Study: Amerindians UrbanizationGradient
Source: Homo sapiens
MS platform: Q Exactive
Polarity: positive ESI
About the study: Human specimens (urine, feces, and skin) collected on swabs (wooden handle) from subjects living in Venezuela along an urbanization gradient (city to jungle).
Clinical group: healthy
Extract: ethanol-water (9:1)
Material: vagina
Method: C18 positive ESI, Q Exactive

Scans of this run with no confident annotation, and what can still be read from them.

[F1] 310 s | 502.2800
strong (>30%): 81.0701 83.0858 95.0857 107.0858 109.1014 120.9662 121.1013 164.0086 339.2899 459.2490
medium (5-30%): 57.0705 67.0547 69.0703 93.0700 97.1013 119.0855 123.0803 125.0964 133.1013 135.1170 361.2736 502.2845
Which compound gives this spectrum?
Low-mass fragments fit 135.1170 C10H15+, 119.0855 C9H11+, 109.1014 C8H13+, 107.0858 C8H11+, 97.1013 C7H13+, 95.0857 C7H11+, 93.0700 C7H9+, 83.0858 C6H11+, 81.0701 C6H9+, 69.0703 C5H9+, 67.0547 C5H7+, 57.0705 C4H9+.

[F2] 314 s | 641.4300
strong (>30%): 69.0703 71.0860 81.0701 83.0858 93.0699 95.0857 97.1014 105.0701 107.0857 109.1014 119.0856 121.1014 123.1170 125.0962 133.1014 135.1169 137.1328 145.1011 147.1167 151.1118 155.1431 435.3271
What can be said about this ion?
Low-mass fragments fit 155.1431 C10H19O+, 151.1118 C10H15O+, 147.1167 C11H15+, 145.1011 C11H13+, 137.1328 C10H17+, 135.1169 C10H15+, 123.1170 C9H15+, 119.0856 C9H11+, 109.1014 C8H13+, 107.0857 C8H11+, 105.0701 C8H9+, 97.1014 C7H13+, 95.0857 C7H11+, 93.0699 C7H9+, 83.0858 C6H11+, 81.0701 C6H9+, 71.0860 C5H11+, 69.0703 C5H9+.

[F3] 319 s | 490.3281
strong (>30%): 81.0702 [C6H9+] 95.0857 [C7H11+] 318.3158 [C22H40N+] 336.3264 [C22H42NO+] 472.3168 490.3297 [C25H49NO6P+ (precursor)]
medium (5-30%): 55.0548 [C4H7+] 57.0705 [C4H9+] 67.0547 [C5H7+] 69.0704 [C5H9+] 83.0858 [C6H11+] 93.0700 [C7H9+] 97.1014 [C7H13+] 105.0702 [C8H9+] 107.0857 [C8H11+] 109.1014 [C8H13+] 119.0856 [C9H11+] 121.1015 123.1171 [C9H15+] 133.1014 135.1171 [C10H15+] 416.2933 [C22H43NO4P+ (C3H6O2 lost)]
Which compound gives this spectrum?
Tentatively the lipid LPE O-20:3 (C25H48NO6P, [M+H]+). Confidence 0.84.
